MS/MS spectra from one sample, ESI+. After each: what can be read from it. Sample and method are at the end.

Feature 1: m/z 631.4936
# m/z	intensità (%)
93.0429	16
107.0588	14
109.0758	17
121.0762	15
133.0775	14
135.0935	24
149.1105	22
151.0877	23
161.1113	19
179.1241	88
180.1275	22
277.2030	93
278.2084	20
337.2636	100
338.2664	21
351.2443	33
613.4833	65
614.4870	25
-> Mass differences fit H2O to 613.4833. Low-mass fragments fit 121.0762 C7H9N2+, 109.0758 C6H9N2+. Formula: undetermined. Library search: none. tR 7.3 min.

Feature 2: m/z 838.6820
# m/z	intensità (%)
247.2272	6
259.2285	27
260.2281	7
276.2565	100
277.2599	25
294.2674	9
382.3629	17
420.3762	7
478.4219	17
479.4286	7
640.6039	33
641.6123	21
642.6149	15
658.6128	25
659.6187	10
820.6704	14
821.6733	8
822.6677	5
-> Ion formula probably C49H92NO9+. tR 8.7 min.

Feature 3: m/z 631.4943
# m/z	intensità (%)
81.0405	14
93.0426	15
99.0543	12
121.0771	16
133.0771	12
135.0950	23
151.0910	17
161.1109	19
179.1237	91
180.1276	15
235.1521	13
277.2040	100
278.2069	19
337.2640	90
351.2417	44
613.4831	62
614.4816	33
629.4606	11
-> Mass differences fit H2O to 613.4831. Formula: undetermined. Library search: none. tR 7.3 min.

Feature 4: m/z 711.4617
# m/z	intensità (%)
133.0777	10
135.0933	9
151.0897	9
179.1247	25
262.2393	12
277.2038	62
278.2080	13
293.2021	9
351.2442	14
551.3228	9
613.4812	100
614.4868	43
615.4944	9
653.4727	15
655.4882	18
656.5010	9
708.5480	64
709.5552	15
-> Mass differences fit H3PO4 to 613.4812. Formula: undetermined. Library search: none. tR 7.3 min.

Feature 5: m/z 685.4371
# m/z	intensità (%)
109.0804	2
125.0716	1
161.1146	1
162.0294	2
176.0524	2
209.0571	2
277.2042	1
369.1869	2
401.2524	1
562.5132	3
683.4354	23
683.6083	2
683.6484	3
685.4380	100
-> Ion formula probably C42H63NaO4P+. This ion alone may not settle the call. tR 8.4 min.

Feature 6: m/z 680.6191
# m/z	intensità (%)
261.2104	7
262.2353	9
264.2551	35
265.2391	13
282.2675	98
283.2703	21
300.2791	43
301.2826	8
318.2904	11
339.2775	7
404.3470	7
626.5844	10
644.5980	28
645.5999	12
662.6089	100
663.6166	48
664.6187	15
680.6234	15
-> Tentatively the lipid Cer 42:2;O4 (C42H81NO5, [M+H]+). tR 7.5 min.

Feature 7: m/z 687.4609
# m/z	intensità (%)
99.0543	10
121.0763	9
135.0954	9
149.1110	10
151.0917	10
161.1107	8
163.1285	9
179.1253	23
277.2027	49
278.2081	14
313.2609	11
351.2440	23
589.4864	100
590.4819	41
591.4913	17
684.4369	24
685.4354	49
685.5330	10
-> The ion is C37H68O9P+. This scan alone may not settle the call. tR 7.7 min.

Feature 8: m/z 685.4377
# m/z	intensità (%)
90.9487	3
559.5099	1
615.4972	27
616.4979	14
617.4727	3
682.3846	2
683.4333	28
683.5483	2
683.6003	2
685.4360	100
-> Ion formula probably C42H63NaO4P+. This ion alone may not settle the call. tR 8.7 min.

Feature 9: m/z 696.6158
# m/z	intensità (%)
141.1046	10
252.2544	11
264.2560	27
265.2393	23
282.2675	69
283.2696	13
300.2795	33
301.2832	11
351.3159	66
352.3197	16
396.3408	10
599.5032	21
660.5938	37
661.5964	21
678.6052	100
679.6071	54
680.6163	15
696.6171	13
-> Mass differences fit H2O to 678.6052, 2 H2O to 660.5938. Formula: undetermined. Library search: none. tR 7.6 min.

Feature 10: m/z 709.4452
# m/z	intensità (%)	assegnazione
120.9413	5
277.2033	7
433.2269	7
495.2676	4	C21H45NaO9P+
551.3301	6	C25H53NaO9P+
573.4872	8	C35H66NaO4+
595.4672	17
596.4731	6
607.4000	8
611.4648	100	C37H64NaO5+
612.4700	41
613.4731	12
615.4938	9
629.4747	7	C37H66NaO6+
663.4616	4
664.4530	4
693.4528	8
709.4417	44	C37H67NaO9P+ (precursor)
-> Tentatively the lipid PA 34:3;O (C37H67O9P, [M+Na]+). This ion alone may not settle the call. Confidence 0.70. tR 7.8 min.

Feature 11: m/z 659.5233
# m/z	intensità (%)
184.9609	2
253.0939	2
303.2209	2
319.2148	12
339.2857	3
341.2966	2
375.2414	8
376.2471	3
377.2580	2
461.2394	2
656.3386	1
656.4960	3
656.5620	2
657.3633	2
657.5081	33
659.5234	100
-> The ion is C39H72NaO6+. This scan alone may not settle the call. tR 7.9 min.

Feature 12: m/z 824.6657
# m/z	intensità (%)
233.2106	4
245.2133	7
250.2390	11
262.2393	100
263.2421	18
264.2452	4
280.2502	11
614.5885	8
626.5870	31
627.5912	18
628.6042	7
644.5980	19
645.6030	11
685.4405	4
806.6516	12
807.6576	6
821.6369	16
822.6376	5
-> Mass differences fit H2O to 806.6516, C6H12O6 to 644.5980. Formula: undetermined. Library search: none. tR 8.5 min.

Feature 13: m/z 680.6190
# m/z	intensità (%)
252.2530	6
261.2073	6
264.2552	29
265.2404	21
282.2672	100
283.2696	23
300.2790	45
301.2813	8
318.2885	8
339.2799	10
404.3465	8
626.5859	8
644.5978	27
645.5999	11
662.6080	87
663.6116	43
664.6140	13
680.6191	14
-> Ion formula probably C42H82NO5+. tR 7.5 min.

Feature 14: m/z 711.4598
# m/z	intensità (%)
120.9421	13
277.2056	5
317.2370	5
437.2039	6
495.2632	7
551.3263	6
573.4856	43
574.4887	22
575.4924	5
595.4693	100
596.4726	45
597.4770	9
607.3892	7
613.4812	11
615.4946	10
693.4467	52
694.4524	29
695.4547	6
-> Mass differences fit H2O to 693.4467, H3PO4 to 613.4812. Formula: undetermined. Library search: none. tR 7.4 min.

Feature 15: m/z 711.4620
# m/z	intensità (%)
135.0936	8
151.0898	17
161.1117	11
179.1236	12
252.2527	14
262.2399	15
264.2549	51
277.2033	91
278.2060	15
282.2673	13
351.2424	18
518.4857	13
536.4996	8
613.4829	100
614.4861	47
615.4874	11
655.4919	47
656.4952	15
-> Mass differences fit H3PO4 to 613.4829. Formula: undetermined. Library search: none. tR 7.2 min.

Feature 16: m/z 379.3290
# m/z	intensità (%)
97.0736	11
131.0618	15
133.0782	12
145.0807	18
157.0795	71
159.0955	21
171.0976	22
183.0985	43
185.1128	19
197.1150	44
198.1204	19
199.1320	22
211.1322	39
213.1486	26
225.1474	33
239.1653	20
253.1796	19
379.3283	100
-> Formula: undetermined. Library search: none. tR 7.4 min.

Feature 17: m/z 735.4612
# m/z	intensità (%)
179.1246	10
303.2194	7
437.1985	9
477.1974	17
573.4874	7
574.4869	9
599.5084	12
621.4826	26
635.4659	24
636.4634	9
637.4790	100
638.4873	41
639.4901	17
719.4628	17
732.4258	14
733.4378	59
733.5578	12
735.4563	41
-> Tentatively the lipid PA 36:4;O (C39H69O9P, [M+Na]+). tR 7.6 min.

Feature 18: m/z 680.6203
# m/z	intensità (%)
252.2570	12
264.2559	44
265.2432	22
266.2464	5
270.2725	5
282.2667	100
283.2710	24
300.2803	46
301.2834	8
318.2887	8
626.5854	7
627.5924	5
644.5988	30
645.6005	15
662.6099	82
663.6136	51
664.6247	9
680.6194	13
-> Ion formula probably C42H82NO5+. tR 7.5 min.

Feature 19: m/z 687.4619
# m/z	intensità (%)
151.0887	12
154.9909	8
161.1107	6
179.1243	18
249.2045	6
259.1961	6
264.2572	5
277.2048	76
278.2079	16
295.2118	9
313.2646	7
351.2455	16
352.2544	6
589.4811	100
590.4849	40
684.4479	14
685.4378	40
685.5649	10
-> Likely the lipid PA 34:3;O (C37H67O9P, [M+H]+). tR 7.8 min.

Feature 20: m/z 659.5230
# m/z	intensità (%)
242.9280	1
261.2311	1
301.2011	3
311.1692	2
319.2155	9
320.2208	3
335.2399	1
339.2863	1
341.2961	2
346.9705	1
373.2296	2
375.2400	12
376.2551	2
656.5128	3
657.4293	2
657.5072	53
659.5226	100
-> The ion is C39H72NaO6+. This scan alone may not settle the call. tR 8.0 min.

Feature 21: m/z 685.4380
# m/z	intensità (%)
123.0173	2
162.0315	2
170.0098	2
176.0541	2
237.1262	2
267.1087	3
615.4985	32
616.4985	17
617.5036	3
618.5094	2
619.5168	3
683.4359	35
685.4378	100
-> Ion formula probably C42H63NaO4P+. This ion alone may not settle the call. tR 8.6 min.

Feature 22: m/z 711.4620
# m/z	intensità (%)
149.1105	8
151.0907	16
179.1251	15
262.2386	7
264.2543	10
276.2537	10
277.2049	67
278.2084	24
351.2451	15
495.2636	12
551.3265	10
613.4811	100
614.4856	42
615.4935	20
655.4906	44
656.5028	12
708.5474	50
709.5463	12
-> Mass differences fit H3PO4 to 613.4811. Formula: undetermined. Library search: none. tR 7.3 min.

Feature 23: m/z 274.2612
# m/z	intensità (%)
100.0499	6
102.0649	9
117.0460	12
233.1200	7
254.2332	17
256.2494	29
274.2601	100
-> Mass differences fit H2O to 256.2494. Formula: undetermined. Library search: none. tR 8.1 min.

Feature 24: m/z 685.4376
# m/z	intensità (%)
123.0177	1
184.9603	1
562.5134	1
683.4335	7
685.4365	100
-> The ion is C42H63NaO4P+. This ion alone may not settle the call. tR 8.4 min.

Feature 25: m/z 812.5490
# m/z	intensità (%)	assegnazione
109.0753	4
116.0457	16
123.0925	4
163.1278	3
175.1288	2
184.0544	2
263.2217	12	C14H31O4+
264.2239	3
337.2595	3
378.2929	4
529.3470	2
599.5028	100	C39H67O4+
600.5062	52
601.5140	9
602.5147	3
809.5934	23
810.5982	17
812.5604	3
-> Ion formula probably C44H79NO10P+. Confidence 0.89. tR 7.7 min.

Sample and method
Organism listed for the study: Several mushrooms species
Mass spectrometer: impact HD
Sample metadata: setting: wild collected, mushroom festival, rural; extract: methanol; material: mushroom fruiting body tissue
Study: Mount Pisgah Mushrooms 2019 Samples
